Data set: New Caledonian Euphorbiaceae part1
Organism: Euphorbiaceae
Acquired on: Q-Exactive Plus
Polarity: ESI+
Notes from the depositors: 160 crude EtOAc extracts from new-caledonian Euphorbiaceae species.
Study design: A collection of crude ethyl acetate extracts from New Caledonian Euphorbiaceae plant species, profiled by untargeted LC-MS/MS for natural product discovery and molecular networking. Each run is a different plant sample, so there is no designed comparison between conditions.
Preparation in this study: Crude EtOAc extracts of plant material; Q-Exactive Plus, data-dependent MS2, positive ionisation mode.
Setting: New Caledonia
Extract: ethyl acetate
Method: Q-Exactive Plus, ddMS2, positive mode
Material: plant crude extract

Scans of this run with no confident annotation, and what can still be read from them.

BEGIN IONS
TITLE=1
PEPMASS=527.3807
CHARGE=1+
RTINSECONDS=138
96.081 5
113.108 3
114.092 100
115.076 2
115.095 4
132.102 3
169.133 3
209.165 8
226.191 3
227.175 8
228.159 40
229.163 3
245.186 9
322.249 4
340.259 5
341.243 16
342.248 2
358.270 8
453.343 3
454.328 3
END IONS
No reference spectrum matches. Formula: undetermined. Fragments with one fitting formula: 114.092 C6H12NO+, 96.081 C6H10N+.

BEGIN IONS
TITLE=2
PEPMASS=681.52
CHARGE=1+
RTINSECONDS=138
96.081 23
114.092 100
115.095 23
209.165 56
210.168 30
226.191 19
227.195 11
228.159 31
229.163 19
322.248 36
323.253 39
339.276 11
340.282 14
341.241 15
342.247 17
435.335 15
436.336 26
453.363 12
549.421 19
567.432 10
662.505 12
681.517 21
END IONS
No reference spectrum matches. Formula: undetermined. Fragments with one fitting formula: 114.092 C6H12NO+, 96.081 C6H10N+.

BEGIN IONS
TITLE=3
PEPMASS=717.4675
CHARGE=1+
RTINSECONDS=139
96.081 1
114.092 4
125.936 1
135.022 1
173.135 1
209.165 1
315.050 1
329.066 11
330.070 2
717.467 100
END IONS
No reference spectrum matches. Formula: undetermined. Fragments with one fitting formula: 114.092 C6H12NO+, 96.081 C6H10N+.

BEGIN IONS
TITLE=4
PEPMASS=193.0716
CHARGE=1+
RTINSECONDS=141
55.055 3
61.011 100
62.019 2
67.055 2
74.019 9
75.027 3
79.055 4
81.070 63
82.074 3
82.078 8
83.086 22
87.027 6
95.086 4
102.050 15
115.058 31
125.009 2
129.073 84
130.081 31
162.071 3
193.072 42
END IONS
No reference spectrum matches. Formula: undetermined.

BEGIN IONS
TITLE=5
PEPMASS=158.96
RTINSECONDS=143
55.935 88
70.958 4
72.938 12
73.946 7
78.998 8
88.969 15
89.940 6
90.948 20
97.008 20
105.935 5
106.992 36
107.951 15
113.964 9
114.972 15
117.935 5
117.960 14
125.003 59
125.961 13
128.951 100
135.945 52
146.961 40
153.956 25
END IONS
Likely inorganic or metal-containing ion.

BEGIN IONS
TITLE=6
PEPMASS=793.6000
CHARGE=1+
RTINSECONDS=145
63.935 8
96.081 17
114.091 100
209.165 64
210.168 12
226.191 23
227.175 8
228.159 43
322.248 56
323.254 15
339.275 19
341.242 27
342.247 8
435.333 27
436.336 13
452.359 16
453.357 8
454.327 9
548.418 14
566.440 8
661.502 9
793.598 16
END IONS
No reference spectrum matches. Formula: undetermined. Fragments with one fitting formula: 114.091 C6H12NO+, 96.081 C6H10N+.

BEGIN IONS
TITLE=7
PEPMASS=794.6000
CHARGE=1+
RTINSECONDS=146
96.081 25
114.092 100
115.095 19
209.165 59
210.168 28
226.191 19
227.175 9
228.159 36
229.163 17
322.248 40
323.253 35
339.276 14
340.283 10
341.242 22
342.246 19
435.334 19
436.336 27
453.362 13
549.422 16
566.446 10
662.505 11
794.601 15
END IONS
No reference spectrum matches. Formula: undetermined. Fragments with one fitting formula: 114.092 C6H12NO+, 96.081 C6H10N+.

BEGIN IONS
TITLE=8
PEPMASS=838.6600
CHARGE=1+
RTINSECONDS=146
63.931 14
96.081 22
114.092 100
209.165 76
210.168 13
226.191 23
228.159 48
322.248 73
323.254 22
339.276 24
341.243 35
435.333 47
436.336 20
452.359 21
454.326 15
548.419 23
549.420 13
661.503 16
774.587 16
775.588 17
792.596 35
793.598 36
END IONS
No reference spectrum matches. Formula: undetermined. Fragments with one fitting formula: 114.092 C6H12NO+, 96.081 C6H10N+.
